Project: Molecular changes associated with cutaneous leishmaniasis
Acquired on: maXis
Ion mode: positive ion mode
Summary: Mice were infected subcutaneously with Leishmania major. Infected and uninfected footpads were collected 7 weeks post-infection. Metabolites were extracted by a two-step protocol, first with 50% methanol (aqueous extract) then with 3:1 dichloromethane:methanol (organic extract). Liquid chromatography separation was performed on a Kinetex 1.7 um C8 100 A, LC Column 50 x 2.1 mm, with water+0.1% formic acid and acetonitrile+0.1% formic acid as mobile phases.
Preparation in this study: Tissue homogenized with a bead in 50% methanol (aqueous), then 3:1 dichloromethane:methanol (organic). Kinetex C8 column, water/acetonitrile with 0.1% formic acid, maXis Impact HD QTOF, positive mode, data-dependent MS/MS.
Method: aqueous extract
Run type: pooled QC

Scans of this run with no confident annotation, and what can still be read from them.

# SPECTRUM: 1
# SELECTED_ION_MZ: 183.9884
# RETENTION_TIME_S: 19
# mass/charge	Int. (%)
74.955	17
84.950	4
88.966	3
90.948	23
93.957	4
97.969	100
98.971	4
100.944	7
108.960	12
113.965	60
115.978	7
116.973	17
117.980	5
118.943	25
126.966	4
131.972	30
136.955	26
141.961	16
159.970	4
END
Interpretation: Reads as inorganic or metal-containing ion.

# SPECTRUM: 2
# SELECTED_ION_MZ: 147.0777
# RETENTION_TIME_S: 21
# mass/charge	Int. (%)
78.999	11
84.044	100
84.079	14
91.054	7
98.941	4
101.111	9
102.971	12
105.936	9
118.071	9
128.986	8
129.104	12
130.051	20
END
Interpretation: Likely Glutamine, NC(=O)CCC(N)C(=O)O (C5H10N2O3, [M+H]+). Class: Carboxylic acids and derivatives. This scan alone may not settle the call.
Fragment ions: 84.044 = C4H6NO+ (loss of CH5NO2); 130.051 = C5H8NO3+ (loss of NH3)
Possible structures for C5H10N2O3 [M+H]+ (probability): 81% Glutamine, NC(=O)CCC(N)C(=O)O; 19% not listed

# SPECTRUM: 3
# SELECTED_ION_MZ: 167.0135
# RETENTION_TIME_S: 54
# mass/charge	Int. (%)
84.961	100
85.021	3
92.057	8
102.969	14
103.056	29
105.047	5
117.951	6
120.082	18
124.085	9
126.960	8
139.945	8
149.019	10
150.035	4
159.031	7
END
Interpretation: Reads as inorganic or metal-containing ion.

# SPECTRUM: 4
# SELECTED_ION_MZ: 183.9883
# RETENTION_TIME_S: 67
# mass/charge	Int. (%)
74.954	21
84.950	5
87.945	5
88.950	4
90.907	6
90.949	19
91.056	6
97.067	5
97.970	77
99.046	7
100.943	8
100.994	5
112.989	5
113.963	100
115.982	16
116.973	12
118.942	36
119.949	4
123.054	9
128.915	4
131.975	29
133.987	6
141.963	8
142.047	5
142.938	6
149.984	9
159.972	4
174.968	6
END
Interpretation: Reads as inorganic or metal-containing ion.

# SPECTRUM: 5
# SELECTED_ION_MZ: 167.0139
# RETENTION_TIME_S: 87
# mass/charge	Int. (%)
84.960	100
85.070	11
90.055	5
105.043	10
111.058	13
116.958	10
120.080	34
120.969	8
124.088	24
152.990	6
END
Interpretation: Reads as inorganic or metal-containing ion. This scan alone may not settle the call.

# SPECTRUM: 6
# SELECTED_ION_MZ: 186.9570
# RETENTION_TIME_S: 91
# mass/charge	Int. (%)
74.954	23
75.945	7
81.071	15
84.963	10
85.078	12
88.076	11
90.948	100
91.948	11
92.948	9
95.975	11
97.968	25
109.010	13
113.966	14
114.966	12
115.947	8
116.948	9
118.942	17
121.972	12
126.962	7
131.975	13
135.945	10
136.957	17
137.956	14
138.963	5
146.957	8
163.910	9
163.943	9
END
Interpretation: Formula: undetermined. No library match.

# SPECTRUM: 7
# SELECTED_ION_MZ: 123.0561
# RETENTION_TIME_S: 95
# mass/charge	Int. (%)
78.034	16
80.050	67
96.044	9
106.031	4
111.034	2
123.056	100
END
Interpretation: Likely Nicotinamide, NC(=O)c1cccnc1 (C6H6N2O, [M+H]+). Class: Pyridines and derivatives.
Fragment ions: 78.034 = C5H4N+ (loss of CH3NO); 80.050 = C5H6N+ (loss of HNCO); 96.044 = C5H6NO+ (loss of HCN); 106.031 = C6H4NO+ (loss of NH3); 123.056 = C6H7N2O+ (precursor)
Possible structures for C6H6N2O [M+H]+ (probability): 90% Nicotinamide, NC(=O)c1cccnc1; 10% not listed

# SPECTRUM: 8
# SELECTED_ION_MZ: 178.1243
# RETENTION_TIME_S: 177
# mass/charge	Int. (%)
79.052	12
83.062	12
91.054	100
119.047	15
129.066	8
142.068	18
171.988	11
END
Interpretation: The ion is C11H16NO+. This scan alone may not settle the call.
Fragment ions: 91.054 = C7H7+ (loss of C4H9NO)

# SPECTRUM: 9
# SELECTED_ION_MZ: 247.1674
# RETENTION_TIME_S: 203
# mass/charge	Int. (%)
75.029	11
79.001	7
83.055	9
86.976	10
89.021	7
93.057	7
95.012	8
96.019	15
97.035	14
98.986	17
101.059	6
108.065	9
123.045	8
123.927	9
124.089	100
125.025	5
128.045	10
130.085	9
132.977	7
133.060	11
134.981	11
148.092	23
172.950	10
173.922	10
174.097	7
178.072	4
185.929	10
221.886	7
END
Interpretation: Tentative composition C14H24NaO2+. Another ion of the same compound would help confirm this. Some main peaks are unassigned, so the spectrum may be mixed.

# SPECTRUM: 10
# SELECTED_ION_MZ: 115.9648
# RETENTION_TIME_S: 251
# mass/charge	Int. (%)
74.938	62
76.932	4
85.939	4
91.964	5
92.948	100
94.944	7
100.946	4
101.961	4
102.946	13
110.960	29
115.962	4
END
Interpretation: Reads as inorganic or metal-containing ion.

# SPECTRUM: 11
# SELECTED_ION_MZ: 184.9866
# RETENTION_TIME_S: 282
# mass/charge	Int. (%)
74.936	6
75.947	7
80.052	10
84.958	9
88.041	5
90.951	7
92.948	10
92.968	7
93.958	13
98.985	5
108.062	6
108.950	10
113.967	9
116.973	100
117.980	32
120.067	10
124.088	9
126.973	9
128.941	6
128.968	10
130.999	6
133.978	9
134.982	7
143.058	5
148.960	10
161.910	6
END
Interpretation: Reads as inorganic or metal-containing ion. This scan alone may not settle the call.

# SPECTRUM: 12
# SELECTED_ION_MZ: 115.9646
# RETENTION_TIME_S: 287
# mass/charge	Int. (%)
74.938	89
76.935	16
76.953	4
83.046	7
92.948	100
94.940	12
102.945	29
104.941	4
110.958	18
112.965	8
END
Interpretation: Reads as inorganic or metal-containing ion.

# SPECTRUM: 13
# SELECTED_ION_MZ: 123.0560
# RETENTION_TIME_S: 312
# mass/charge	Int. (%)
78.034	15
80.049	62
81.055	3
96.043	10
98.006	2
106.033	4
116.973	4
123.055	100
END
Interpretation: Likely Nicotinamide, NC(=O)c1cccnc1 (C6H6N2O, [M+H]+). Class: Pyridines and derivatives.
Fragment ions: 78.034 = C5H4N+ (loss of CH3NO); 80.049 = C5H6N+ (loss of HNCO); 96.043 = C5H6NO+ (loss of HCN); 123.055 = C6H7N2O+ (precursor)
Possible structures for C6H6N2O [M+H]+ (probability): 90% Nicotinamide, NC(=O)c1cccnc1; 10% not listed

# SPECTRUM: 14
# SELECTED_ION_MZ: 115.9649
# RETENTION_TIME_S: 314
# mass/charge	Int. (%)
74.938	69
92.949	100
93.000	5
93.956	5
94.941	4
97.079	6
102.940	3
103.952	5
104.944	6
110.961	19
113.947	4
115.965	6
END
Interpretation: Reads as inorganic or metal-containing ion.

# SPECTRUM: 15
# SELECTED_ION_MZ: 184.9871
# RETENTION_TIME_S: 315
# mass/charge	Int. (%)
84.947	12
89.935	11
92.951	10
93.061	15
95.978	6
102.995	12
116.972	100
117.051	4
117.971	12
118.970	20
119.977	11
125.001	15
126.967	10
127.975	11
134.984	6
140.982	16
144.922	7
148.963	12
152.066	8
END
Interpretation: Reads as inorganic or metal-containing ion. This scan alone may not settle the call.

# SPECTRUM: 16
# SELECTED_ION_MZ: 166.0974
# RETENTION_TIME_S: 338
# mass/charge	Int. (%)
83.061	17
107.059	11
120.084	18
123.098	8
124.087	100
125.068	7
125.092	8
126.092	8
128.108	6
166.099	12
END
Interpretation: Likely formula C8H11N3O ([M+H]+, ion C8H12N3O+).
Fragment ions: 83.061 = C4H7N2+ (loss of C4H5NO); 107.059 = C6H7N2+ (loss of C2H5NO); 124.087 = C6H10N3+ (loss of C2H2O); 166.099 = C8H12N3O+ (precursor)

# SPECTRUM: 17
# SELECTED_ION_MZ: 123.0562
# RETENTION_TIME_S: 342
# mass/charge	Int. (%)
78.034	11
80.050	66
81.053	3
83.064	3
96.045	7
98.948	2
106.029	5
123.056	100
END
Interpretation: Likely Nicotinamide, NC(=O)c1cccnc1 (C6H6N2O, [M+H]+). Class: Pyridines and derivatives. This scan alone may not settle the call.
Fragment ions: 78.034 = C5H4N+ (loss of CH3NO); 80.050 = C5H6N+ (loss of HNCO); 96.045 = C5H6NO+ (loss of HCN); 106.029 = C6H4NO+ (loss of NH3); 123.056 = C6H7N2O+ (precursor)
Possible structures for C6H6N2O [M+H]+ (probability): 82% Nicotinamide, NC(=O)c1cccnc1; 18% not listed

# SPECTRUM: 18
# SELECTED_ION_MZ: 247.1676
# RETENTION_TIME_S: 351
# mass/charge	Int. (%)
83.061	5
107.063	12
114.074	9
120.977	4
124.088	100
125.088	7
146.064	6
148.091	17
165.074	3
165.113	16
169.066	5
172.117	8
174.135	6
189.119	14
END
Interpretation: The ion is C12H19N6+. This scan alone may not settle the call.
Fragment ions: 83.061 = C4H7N2+; 124.088 = C6H10N3+; 165.113 = C8H13N4+ (loss of C4H6N2)

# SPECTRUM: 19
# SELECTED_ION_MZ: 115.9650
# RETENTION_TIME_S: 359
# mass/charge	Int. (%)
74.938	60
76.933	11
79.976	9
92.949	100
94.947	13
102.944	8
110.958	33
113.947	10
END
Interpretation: Reads as inorganic or metal-containing ion.
